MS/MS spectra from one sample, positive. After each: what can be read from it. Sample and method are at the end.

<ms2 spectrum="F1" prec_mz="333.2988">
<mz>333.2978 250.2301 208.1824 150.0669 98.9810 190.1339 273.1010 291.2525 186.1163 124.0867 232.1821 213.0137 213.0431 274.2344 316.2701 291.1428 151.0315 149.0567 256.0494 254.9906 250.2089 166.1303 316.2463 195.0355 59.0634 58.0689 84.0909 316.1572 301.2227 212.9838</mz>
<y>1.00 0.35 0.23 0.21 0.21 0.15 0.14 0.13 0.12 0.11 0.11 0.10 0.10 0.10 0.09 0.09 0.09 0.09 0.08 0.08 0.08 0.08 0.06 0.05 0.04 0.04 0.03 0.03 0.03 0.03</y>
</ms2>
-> Ion formula probably C19H41O4+. This ion alone may not settle the call. RT 2.2 min.

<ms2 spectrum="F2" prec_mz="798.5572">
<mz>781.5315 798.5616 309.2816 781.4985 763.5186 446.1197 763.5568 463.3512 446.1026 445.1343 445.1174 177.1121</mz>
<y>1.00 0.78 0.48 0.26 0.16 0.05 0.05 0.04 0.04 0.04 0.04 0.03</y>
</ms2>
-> Mass differences fit NH3 to 781.5315, H2O + NH3 to 763.5186. No confident formula. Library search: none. RT 2.3 min.

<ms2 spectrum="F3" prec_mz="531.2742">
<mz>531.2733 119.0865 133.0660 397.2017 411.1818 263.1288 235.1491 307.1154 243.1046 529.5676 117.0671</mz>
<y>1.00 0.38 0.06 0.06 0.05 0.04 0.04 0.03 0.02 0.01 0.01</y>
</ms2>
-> Ion formula probably C33H39O6+. This ion alone may not settle the call. RT 2.1 min.
Assigned peaks: 531.2733 = C33H39O6+ (precursor); 411.1818 = C24H27O6+; 397.2017 = C24H29O5+; 307.1154 = C16H19O6+; 263.1288 = C15H19O4+; 235.1491 = C18H19+; 133.0660 = C9H9O+; 119.0865 = C9H11+

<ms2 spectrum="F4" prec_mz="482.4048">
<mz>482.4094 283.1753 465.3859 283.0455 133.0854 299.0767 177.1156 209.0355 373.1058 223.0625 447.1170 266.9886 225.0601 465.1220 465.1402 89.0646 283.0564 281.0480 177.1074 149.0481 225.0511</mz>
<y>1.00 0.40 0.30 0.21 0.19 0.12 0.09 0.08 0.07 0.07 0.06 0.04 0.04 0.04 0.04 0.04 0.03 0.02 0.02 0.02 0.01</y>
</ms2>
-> Ion formula C25H56NO7+; adduct and structure open. A better scan would help confirm this. RT 2.1 min.

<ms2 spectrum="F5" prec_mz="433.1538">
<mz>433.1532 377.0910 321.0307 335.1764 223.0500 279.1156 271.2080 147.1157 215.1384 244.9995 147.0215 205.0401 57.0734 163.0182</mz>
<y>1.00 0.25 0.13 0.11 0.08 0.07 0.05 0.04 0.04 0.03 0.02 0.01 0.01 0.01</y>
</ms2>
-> Mass differences fit C4H8 to 377.0910, H3PO4 to 335.1764. No confident formula. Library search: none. RT 2.1 min.

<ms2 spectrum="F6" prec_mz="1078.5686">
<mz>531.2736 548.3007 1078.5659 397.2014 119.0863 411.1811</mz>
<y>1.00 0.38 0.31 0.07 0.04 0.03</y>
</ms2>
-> Ion formula probably C66H80NO12+. This ion alone may not settle the call. Some main peaks are unassigned, so the spectrum may be mixed. RT 2.1 min.

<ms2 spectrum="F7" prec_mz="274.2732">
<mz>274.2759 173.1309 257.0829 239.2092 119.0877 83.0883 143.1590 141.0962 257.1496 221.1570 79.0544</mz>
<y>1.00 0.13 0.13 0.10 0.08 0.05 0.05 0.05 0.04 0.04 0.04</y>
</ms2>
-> Ion formula probably C16H36NO2+. A better scan would help confirm this. RT 2.2 min.

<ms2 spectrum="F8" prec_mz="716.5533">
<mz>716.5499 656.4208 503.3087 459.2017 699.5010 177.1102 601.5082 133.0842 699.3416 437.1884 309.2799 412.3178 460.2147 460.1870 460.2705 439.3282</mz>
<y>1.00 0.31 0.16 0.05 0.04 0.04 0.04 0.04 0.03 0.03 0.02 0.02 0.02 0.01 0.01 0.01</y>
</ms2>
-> Ion formula probably C36H78NO12+. A better scan would help confirm this. RT 2.2 min.

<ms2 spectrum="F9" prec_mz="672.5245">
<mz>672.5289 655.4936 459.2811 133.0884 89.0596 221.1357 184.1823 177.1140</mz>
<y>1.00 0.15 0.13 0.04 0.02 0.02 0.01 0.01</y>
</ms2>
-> Ion formula probably C34H74NO11+. A better scan would help confirm this. RT 2.2 min.
Assigned peaks: 672.5289 = C34H74NO11+ (precursor); 459.2811 = C20H43O11+; 89.0596 = C4H9O2+

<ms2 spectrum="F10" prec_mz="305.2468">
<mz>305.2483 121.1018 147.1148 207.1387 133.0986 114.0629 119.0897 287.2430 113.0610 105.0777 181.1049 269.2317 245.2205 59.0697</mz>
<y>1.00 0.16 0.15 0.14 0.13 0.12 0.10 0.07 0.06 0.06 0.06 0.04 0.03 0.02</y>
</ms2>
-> Likely formula C20H32O2 ([M+H]+, ion C20H33O2+). RT 2.2 min.

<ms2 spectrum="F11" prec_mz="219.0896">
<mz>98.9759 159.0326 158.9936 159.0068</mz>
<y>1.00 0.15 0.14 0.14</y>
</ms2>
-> Likely metal adduct ion. RT 2.3 min.

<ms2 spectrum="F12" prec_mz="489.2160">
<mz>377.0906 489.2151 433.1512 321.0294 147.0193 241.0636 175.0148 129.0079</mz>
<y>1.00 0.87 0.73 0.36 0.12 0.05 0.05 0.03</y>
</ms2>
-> Ion formula probably C23H39O7P2+. This ion alone may not settle the call. RT 2.1 min.
Assigned peaks: 489.2151 = C23H39O7P2+ (precursor); 433.1512 = C19H31O7P2+ (loss of C4H8); 377.0906 = C15H23O7P2+; 321.0294 = C11H15O7P2+; 175.0148 = C6H8O4P+

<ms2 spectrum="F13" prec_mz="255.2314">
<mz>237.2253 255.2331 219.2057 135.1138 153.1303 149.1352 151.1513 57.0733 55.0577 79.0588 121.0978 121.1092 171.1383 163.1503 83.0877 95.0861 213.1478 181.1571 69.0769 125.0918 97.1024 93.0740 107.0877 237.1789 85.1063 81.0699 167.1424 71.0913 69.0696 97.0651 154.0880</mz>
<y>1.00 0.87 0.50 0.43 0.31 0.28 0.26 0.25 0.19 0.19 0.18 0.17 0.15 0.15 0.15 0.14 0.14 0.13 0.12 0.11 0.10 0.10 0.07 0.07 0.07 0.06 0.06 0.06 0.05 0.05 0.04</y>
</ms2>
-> Likely formula C16H30O2 ([M+H]+, ion C16H31O2+). Some main peaks are unassigned, so the spectrum may be mixed. RT 2.1 min.

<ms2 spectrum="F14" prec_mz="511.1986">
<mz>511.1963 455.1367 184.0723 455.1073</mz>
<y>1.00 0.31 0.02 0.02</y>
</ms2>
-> Likely formula C23H38O7P2 ([M+Na]+, ion C23H38NaO7P2+). This ion alone may not settle the call. RT 2.1 min.
Assigned peaks: 511.1963 = C23H38NaO7P2+ (precursor); 455.1367 = C19H30NaO7P2+ (loss of C4H8)

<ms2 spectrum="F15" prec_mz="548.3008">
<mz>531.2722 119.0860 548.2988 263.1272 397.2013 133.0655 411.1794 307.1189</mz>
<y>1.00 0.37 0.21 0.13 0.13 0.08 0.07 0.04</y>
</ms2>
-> Likely formula C33H38O6 ([M+NH4]+, ion C33H42NO6+). RT 2.1 min.
Assigned peaks: 548.2988 = C33H42NO6+ (precursor); 531.2722 = C33H39O6+ (loss of NH3); 411.1794 = C24H27O6+; 397.2013 = C24H29O5+; 263.1272 = C15H19O4+; 133.0655 = C9H9O+; 119.0860 = C9H11+

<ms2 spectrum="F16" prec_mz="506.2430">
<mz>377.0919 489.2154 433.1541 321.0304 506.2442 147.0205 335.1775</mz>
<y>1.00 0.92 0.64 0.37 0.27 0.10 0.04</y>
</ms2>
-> Likely formula C23H38O7P2 ([M+NH4]+, ion C23H42NO7P2+). RT 2.1 min.
Assigned peaks: 506.2442 = C23H42NO7P2+ (precursor); 489.2154 = C23H39O7P2+ (loss of NH3); 433.1541 = C19H31O7P2+ (loss of C4H11N); 377.0919 = C15H23O7P2+; 335.1775 = C19H28O3P+; 321.0304 = C11H15O7P2+; 147.0205 = C5H8O3P+
Candidates for C23H38O7P2 [M+NH4]+, with the chance of each: CC(C)(C)c1cc(C(C)(C)C)c(OP2OCC3(CO2)COP(=O)(O)OC3)c(C(C)(C)C)c1 (in silico), p=0.18; something else, p=0.82

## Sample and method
Organism: Homo sapiens
Material: white adipose tissue
Treatment: vehicle control (untreated)
Method: positive ion mode
Data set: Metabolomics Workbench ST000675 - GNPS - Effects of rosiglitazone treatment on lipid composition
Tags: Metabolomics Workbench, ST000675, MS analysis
